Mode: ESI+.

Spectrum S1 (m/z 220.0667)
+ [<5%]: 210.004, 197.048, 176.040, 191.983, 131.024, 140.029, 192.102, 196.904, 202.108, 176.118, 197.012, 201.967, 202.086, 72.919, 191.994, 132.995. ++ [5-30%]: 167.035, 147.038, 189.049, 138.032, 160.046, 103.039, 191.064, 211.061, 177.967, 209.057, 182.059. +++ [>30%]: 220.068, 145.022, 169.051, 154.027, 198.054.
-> Mass differences fit C2H4O2 to 160.046. Energy setting: 10.

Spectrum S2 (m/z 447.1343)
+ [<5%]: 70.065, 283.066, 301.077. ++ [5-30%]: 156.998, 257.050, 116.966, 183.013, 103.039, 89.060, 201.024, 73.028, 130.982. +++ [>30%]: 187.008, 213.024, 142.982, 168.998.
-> Fragments with one fitting formula: 103.039 C4H7O3+, 89.060 C4H9O2+, 73.028 C3H5O2+. Energy setting: 50.

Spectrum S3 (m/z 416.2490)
+ [<5%]: 297.153, 327.200, 219.123, 195.123, 295.174, 119.070, 283.027, 240.033, 298.179, 369.132. ++ [5-30%]: 147.065 [C6H11O4+], 191.092 [C8H15O5+], 235.118, 259.085, 207.123 [C9H19O5+], 339.202 [C15H31O8+ loss of C2H7NO2], 175.097 [C8H15O4+], 131.070 [C6H11O3+], 163.096 [C7H15O4+], 87.044 [C4H7O2+], 279.144, 251.149 [C11H23O6+], 283.175 [C12H27O7+], 371.227, 241.074, 221.138 [C10H21O5+], 367.196 [C16H31O9+ loss of CH7NO], 399.186, 240.122, 341.180. +++ [>30%]: 103.039 [C4H7O3+], 385.207 [C16H33O10+ loss of CH5N], 133.086 [C6H13O3+], 89.060 [C4H9O2+], 177.112 [C8H17O4+], 416.249 [C17H38NO10+ precursor].
-> C17H38NO10+; most likely C17H34O10 as [M+NH4]+. No structure assigned. Energy setting: 25.
Ranked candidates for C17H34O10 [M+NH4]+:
  COC(=O)COCCOCCOCCOCCOCCOCCOCCO: 37%
  O=C(O)CCOCCOCCOCCOCCOCCOCCOCCO: 7%
  none of these: 56%

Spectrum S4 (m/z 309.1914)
+ [<5%]: 133.086 [C6H13O3+], 155.053, 212.090, 137.071, 87.026. ++ [5-30%]: 87.044 [C4H7O2+], 113.042, 209.129, 173.064, 127.058, 73.065 [C4H9O+]. +++ [>30%]: 89.060 [C4H9O2+].
-> C14H29O7+; most likely C14H28O7 as [M+H]+. No structure assigned. Energy setting: 40.
Ranked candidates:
  21-Crown-7, C1COCCOCCOCCOCCOCCOCCO1 as [M+H]+: 41%
  heptaethylene glycol, OCCOCCOCCOCCOCCOCCOCCO as [M+H-H2O]+: 40%
  none of these: 19%

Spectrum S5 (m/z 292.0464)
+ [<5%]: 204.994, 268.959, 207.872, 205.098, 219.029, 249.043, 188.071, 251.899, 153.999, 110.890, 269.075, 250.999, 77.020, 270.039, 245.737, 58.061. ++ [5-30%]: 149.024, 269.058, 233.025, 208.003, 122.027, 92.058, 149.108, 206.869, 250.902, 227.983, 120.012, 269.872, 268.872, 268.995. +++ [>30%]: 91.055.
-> Fragments with one fitting formula: 91.055 C7H7+. Commonly read as 91.055 (benzyl or tropylium), though other structures fit. Energy setting: 25.

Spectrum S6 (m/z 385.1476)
+ [<5%]: 107.086 [C8H11+], 151.094, 163.123, 178.227, 135.081 [C9H11O+], 199.022 [C6H8NaO6+], 121.101 [C9H13+], 105.034, 150.091, 141.019, 93.070, 85.029, 163.111, 114.066, 97.065, 147.117, 119.086, 149.096, 84.081. ++ [5-30%]: 109.065 [C7H9O+], 191.105 [C10H16NaO2+], 167.070 [C9H11O3+], 168.102, 131.086 [C10H11+], 133.101 [C10H13+], 145.102 [C11H13+], 209.079 [C9H14NaO4+], 197.049, 173.133 [C13H17+], 209.045 [C10H9O5+], 81.070 [C6H9+]. +++ [>30%]: 209.115 [C10H18NaO3+].
-> C16H26NaO9+; most likely C16H26O9 as [M+Na]+. No structure assigned. A better scan would help confirm this. Energy setting: 40.

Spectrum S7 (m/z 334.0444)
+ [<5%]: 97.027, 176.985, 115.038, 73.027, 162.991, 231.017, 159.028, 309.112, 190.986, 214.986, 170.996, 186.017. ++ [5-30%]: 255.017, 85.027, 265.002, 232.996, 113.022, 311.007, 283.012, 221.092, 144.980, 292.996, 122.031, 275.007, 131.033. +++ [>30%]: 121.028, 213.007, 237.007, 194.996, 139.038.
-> Probably not a sample metabolite as such: calcium adduct ion, CaC10H16NO9+. Energy setting: 25.

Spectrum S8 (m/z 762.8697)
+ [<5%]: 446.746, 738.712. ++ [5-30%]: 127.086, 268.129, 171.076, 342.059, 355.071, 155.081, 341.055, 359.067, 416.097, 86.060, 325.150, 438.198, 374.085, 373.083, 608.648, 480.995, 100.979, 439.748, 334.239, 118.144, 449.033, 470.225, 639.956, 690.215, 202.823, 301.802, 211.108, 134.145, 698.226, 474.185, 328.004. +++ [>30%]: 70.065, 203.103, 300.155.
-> Fragments with one fitting formula: 171.076 C7H11N2O3+, 127.086 C6H11N2O+, 86.060 C4H8NO+, 70.065 C4H8N+. Commonly read as 70.065 (proline immonium), though other structures fit. Energy setting: 40.

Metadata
Organism listed for the study: Homo sapiens
Project: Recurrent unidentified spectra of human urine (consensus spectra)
